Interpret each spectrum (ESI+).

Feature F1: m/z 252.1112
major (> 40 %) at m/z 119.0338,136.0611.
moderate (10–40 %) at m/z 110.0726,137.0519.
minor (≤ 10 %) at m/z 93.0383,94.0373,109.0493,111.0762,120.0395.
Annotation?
No formula scored well. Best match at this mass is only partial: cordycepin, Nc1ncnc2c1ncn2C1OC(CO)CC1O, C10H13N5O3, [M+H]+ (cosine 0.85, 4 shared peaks). Observed at 197 s.

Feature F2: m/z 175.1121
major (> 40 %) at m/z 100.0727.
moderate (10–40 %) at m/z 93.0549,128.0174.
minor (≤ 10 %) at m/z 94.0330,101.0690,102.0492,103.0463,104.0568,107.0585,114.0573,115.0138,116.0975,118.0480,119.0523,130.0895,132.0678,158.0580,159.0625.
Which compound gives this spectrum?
No formula scored well. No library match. Observed at 198 s.

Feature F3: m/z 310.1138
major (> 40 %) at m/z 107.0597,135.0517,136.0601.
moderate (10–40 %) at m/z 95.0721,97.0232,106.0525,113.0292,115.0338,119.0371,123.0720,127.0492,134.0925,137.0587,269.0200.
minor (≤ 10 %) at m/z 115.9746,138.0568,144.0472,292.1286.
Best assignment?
Ion C12H16N5O5+, likely [M+H]+ of C12H15N5O5; structure open. A better scan would help confirm this. (p = 0.86). Observed at 211 s.
Fragment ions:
- 107.0597 C6H7N2+
- 127.0492 C5H7N2O2+ (loss of C7H9N3O3)
- 134.0925 C4H12N3O2+ (loss of C8H4N2O3)
Ranked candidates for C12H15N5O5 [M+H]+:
- CC(=O)OCC1OC(n2cnc3c(N)ncnc32)C(O)C1O (0.12)
- CC(=O)OC1C(O)C(CO)OC1n1cnc2c(N)ncnc21 (0.11)
- CCOC(=O)C1OC(n2cnc3c(N)ncnc32)C(O)C1O (0.05)
- Nc1ncnc2c1ncn2C1OC(CO)C(O)C1OCC=O (0.04)
- CC(=O)OC1C(CO)OC(n2cnc3c(N)ncnc32)C1O (0.03)
- other (0.65)

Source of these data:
Sample origin: Streptomyces fradiae
Mass spectrometer: micrOTOF-Q II
Sample: medium: A1 liquid medium; material: bacterial culture extract; method: C18 reverse phase, ESI positive, micrOTOF-Q II; extract: ethyl acetate; insecticidal activity class: A
Project: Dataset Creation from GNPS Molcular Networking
